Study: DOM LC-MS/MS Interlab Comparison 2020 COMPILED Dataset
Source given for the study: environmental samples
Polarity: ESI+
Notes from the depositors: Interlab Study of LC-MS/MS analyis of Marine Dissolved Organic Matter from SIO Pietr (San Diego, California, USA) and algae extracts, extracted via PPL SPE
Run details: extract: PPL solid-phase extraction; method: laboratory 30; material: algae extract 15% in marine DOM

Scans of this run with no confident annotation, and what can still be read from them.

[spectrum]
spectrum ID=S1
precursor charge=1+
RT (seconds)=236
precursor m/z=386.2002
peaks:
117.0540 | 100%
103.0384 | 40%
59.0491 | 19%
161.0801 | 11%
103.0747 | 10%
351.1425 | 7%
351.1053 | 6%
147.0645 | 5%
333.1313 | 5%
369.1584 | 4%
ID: [M+NH4]+ of C15H28O10; a weak lead is COC(=O)COCCOCCOCCOCCOCCOCC(=O)O or something close to it. Likely class: Carboxylic acids and derivatives.
Possible structures for C15H28O10 [M+NH4]+ (probability): COC(=O)COCCOCCOCCOCCOCCOCC(=O)O: 0.27 | something else: 0.73
Peaks: 59.0491 C3H7O+ | 103.0384 C4H7O3+ | 103.0747 C5H11O2+ | 117.0540 C5H9O3+ | 147.0645 C6H11O4+ | 161.0801 C7H13O4+

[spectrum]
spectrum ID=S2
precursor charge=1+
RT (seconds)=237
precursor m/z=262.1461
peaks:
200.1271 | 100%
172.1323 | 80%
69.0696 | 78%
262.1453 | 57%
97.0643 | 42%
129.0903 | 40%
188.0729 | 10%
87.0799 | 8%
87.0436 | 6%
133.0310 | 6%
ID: Ranked ion formulas (unconfirmed): C12H24NO3S+ (score 0.82, explains 80%). If right, neutral C12H23NO3S, [M+H]+. If C12H24NO3S+: main product ions: 200.1271 C10H18NO3+, 188.0729 C8H14NO2S+, 172.1323 C9H18NO2+, 133.0310 C5H9O2S+, 129.0903 C7H13O2+, 97.0643 C6H9O+, 87.0799 C5H11O+, 87.0436 C4H7O2+, 69.0696 C5H9+.

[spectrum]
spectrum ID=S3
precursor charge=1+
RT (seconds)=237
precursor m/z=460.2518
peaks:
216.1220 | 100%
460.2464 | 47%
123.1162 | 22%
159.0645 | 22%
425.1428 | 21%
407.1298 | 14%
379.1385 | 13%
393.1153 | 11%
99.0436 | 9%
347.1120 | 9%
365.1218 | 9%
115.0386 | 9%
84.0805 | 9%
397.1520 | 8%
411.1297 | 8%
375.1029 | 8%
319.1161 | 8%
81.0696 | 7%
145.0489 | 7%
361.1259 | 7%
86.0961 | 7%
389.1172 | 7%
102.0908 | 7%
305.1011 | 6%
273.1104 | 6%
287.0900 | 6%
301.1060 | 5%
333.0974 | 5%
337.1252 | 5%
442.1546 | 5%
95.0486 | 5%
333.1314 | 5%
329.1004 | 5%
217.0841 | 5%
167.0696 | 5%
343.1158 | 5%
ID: Best ion formula, uncertain: C22H38NO9+.
Peaks: 81.0696 C6H9+ | 84.0805 C5H10N+ | 86.0961 C5H12N+ | 95.0486 C6H7O+ | 99.0436 C5H7O2+ | 102.0908 C5H12NO+ | 115.0386 C5H7O3+ | 123.1162 C9H15+ | 145.0489 C6H9O4+ | 159.0645 C7H11O4+ | 167.0696 C9H11O3+ | 216.1220 C10H18NO4+ | 217.0841 C13H13O3+ | 460.2464 C22H38NO9+ precursor
